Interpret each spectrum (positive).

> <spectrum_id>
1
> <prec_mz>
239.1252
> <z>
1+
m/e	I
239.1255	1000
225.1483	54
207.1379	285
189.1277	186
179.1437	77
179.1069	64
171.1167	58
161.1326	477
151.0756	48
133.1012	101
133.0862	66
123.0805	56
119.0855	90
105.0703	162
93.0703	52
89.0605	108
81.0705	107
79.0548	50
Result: Ion formula probably C11H20NaO4+. Retention time: 534 s.

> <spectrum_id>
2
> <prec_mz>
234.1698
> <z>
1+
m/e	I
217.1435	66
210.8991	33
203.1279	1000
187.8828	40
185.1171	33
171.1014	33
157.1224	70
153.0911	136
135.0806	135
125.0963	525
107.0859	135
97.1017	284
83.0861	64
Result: [M+NH4]+ of C11H20O4; best candidate, uncertain: Dimethyl azelate, COC(=O)CCCCCCCC(=O)OC. Likely class: Fatty Acyls. (p = 0.52). Retention time: 534 s.
Ranked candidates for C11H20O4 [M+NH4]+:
Dimethyl azelate, COC(=O)CCCCCCCC(=O)OC (52%)
10-Methoxy-10-oxodecanoic acid, COC(=O)CCCCCCCCC(=O)O (6%)
not listed (42%)
Assigned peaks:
m/z 83.0861 C6H11+
m/z 97.1017 C7H13+
m/z 107.0859 C8H11+
m/z 125.0963 C8H13O+
m/z 135.0806 C9H11O+ loss of C2H13NO3
m/z 153.0911 C9H13O2+ loss of C2H11NO2
m/z 157.1224 C9H17O2+ loss of C2H7NO2
m/z 203.1279 C10H19O4+ loss of CH5N
m/z 217.1435 C11H21O4+ loss of NH3

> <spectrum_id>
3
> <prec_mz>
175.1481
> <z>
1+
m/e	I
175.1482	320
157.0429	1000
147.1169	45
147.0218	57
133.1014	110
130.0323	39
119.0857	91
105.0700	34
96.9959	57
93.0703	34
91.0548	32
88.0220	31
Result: Ion formula C13H19+; adduct and structure open. Some main peaks are unassigned, so the spectrum may be mixed. Retention time: 535 s.

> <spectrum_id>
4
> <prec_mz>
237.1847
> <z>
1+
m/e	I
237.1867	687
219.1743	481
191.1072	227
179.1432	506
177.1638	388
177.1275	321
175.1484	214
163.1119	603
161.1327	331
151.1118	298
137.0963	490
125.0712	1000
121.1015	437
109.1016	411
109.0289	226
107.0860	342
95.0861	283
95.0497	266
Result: C15H25O2+; most likely C15H24O2 as [M+H]+. No structure assigned. (p = 0.85). Retention time: 536 s.
Assigned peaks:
m/z 95.0497 C6H7O+
m/z 95.0861 C7H11+
m/z 107.0860 C8H11+
m/z 109.0289 C6H5O2+
m/z 109.1016 C8H13+
m/z 121.1015 C9H13+
m/z 137.0963 C9H13O+
m/z 151.1118 C10H15O+ loss of C5H10O
m/z 161.1327 C12H17+ loss of C3H8O2
m/z 163.1119 C11H15O+ loss of C4H10O
m/z 175.1484 C13H19+ loss of C2H6O2
m/z 177.1275 C12H17O+ loss of C3H8O
m/z 177.1638 C13H21+ loss of C2H4O2
m/z 179.1432 C12H19O+ loss of C3H6O
m/z 219.1743 C15H23O+ loss of H2O
m/z 237.1867 C15H25O2+ (precursor)

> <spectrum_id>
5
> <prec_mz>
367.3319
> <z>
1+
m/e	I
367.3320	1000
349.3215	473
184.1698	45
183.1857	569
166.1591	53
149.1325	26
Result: Likely 1,13-diazacyclotetracosane-2,14-dione, O=C1CCCCCCCCCCNC(=O)CCCCCCCCCCN1 (C22H42N2O2, [M+H]+). (p = 0.77). Retention time: 541 s.
Ranked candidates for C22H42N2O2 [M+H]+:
1,13-diazacyclotetracosane-2,14-dione, O=C1CCCCCCCCCCNC(=O)CCCCCCCCCCN1 (77%)
not listed (23%)
Assigned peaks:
m/z 149.1325 C11H17+
m/z 166.1591 C11H20N+
m/z 183.1857 C11H23N2+
m/z 184.1698 C11H22NO+
m/z 349.3215 C22H41N2O+ loss of H2O
m/z 367.3320 C22H43N2O2+ (precursor)

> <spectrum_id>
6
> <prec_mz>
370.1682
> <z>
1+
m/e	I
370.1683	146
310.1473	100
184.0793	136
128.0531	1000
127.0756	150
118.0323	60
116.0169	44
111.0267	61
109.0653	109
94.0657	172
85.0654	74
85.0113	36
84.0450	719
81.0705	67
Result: C18H28NO5S+; most likely C18H27NO5S as [M+H]+. No structure assigned. (p = 0.84). Retention time: 545 s.
Assigned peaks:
m/z 81.0705 C6H9+
m/z 84.0450 C4H6NO+
m/z 85.0654 C5H9O+
m/z 94.0657 C6H8N+
m/z 109.0653 C7H9O+
m/z 111.0267 C6H7S+
m/z 116.0169 C4H6NOS+
m/z 118.0323 C4H8NOS+
m/z 127.0756 C7H11O2+
m/z 128.0531 C6H10NS+
m/z 184.0793 C9H14NOS+
m/z 310.1473 C16H24NO3S+ loss of C2H4O2
m/z 370.1683 C18H28NO5S+ (precursor)

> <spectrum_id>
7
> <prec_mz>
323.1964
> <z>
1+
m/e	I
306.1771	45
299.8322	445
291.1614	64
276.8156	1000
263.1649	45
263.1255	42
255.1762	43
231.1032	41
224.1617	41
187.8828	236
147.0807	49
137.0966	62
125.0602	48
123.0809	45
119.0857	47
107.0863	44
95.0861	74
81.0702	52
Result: Fragments with one fitting formula: 137.0966 C9H13O+, 95.0861 C7H11+, 81.0702 C6H9+. Retention time: 547 s.

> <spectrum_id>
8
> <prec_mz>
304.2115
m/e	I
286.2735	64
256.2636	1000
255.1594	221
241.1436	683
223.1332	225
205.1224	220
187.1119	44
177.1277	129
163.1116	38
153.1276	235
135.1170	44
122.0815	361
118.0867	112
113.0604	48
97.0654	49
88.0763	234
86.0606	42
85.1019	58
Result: Ion formula probably C15H30NO5+. (p = 0.82). Retention time: 556 s.
Assigned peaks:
m/z 85.1019 C6H13+
m/z 97.0654 C6H9O+
m/z 113.0604 C6H9O2+
m/z 135.1170 C10H15+
m/z 153.1276 C10H17O+
m/z 177.1277 C12H17O+
m/z 187.1119 C13H15O+
m/z 205.1224 C13H17O2+ loss of C2H13NO3
m/z 223.1332 C13H19O3+ loss of C2H11NO2
m/z 241.1436 C13H21O4+ loss of C2H9NO
m/z 255.1594 C14H23O4+ loss of CH7NO

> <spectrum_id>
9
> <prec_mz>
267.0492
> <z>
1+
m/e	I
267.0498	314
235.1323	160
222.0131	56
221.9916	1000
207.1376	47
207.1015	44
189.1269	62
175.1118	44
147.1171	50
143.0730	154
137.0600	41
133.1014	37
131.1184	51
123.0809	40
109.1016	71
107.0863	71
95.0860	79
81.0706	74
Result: Ion formula probably C12H16BrN2+. (p = 0.67). Retention time: 557 s.
Ranked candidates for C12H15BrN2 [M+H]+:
5-Bromo-DMT, CN(C)CCc1c[nH]c2ccc(Br)cc12 (20%)
not listed (80%)
Assigned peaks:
m/z 81.0706 C6H9+
m/z 95.0860 C7H11+
m/z 107.0863 C8H11+
m/z 109.1016 C8H13+
m/z 143.0730 C10H9N+•
m/z 147.1171 C11H15+
m/z 221.9916 C10H9BrN+ loss of C2H7N
m/z 267.0498 C12H16BrN2+ (precursor)

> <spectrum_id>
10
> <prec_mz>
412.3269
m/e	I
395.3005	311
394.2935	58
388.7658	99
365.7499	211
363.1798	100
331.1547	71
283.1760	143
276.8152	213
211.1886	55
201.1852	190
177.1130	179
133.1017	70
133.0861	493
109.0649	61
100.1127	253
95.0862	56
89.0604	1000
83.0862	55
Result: Ion formula probably C20H46NO7+. (p = 0.57). Retention time: 559 s.
Assigned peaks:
m/z 83.0862 C6H11+
m/z 89.0604 C4H9O2+
m/z 95.0862 C7H11+
m/z 109.0649 C7H9O+
m/z 133.0861 C6H13O3+
m/z 133.1017 C10H13+
m/z 177.1130 C8H17O4+
m/z 201.1852 C12H25O2+
m/z 283.1760 C12H27O7+
m/z 395.3005 C20H43O7+ loss of NH3

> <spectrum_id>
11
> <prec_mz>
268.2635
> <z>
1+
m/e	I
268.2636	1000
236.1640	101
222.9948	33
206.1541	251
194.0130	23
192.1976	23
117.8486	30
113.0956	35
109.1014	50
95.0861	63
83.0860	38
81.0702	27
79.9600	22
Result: Fragments with one fitting formula: 109.1014 C8H13+, 95.0861 C7H11+, 83.0860 C6H11+, 81.0702 C6H9+. Retention time: 559 s.

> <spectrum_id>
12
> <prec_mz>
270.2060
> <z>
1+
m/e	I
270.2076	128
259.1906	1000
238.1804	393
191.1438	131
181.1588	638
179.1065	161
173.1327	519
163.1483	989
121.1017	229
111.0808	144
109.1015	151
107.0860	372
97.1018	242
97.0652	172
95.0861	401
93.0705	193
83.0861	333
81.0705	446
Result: Ion formula C15H28NO3+; adduct and structure open. (p = 0.91). Retention time: 560 s.
Assigned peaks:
m/z 81.0705 C6H9+
m/z 83.0861 C6H11+
m/z 93.0705 C7H9+
m/z 95.0861 C7H11+
m/z 97.0652 C6H9O+
m/z 97.1018 C7H13+
m/z 107.0860 C8H11+
m/z 109.1015 C8H13+
m/z 111.0808 C7H11O+
m/z 121.1017 C9H13+
m/z 163.1483 C12H19+
m/z 173.1327 C13H17+ loss of C2H11NO3
m/z 181.1588 C12H21O+ loss of C3H7NO2
m/z 191.1438 C13H19O+ loss of C2H9NO2
m/z 238.1804 C14H24NO2+ loss of CH4O
m/z 270.2076 C15H28NO3+ (precursor)

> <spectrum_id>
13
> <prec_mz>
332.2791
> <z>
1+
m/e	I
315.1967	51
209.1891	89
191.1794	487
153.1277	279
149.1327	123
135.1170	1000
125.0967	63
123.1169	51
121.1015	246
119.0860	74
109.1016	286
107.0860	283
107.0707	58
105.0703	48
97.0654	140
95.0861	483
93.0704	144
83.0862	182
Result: C18H38NO4+; most likely C18H34O4 as [M+NH4]+. No structure assigned. (p = 0.88). Retention time: 560 s.
Ranked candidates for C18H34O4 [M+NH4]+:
CC(C)CC(C)(C#CC(C)(CC(C)C)OCCO)OCCO (29%)
not listed (71%)
Assigned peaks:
m/z 83.0862 C6H11+
m/z 93.0704 C7H9+
m/z 95.0861 C7H11+
m/z 97.0654 C6H9O+
m/z 105.0703 C8H9+
m/z 107.0707 C4H11O3+
m/z 107.0860 C8H11+
m/z 109.1016 C8H13+
m/z 119.0860 C9H11+
m/z 121.1015 C9H13+
m/z 123.1169 C9H15+
m/z 125.0967 C8H13O+
m/z 135.1170 C10H15+
m/z 149.1327 C11H17+
m/z 153.1277 C10H17O+

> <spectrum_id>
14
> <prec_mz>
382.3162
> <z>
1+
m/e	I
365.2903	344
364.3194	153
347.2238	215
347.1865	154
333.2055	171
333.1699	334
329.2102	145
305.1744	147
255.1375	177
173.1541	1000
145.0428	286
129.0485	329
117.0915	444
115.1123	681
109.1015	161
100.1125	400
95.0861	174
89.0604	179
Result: Ion formula probably C19H44NO6+. (p = 0.59). Retention time: 565 s.
Assigned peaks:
m/z 89.0604 C4H9O2+
m/z 95.0861 C7H11+
m/z 100.1125 C6H14N+
m/z 109.1015 C8H13+
m/z 115.1123 C7H15O+
m/z 117.0915 C6H13O2+
m/z 173.1541 C10H21O2+
m/z 365.2903 C19H41O6+ loss of NH3

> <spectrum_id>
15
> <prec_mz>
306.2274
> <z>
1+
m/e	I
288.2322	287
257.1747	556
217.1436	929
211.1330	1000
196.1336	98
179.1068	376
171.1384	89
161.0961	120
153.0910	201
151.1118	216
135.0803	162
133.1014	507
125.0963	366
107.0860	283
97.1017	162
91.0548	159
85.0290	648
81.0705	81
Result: Ion formula probably C15H32NO5+. (p = 0.57). Retention time: 566 s.
Assigned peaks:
m/z 81.0705 C6H9+
m/z 85.0290 C4H5O2+
m/z 91.0548 C7H7+
m/z 97.1017 C7H13+
m/z 107.0860 C8H11+
m/z 125.0963 C8H13O+
m/z 133.1014 C10H13+
m/z 135.0803 C9H11O+
m/z 151.1118 C10H15O+
m/z 153.0910 C9H13O2+
m/z 161.0961 C11H13O+
m/z 171.1384 C10H19O2+
m/z 211.1330 C12H19O3+ loss of C3H13NO2
m/z 217.1436 C11H21O4+ loss of C4H11NO
m/z 257.1747 C14H25O4+ loss of CH7NO

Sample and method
MS platform: Q Exactive
Preparation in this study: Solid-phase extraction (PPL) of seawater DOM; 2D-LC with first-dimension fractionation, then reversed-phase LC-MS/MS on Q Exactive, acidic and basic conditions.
Method: basic mobile phase
Run type: pooled QC
Dataset: 2D-DOM I
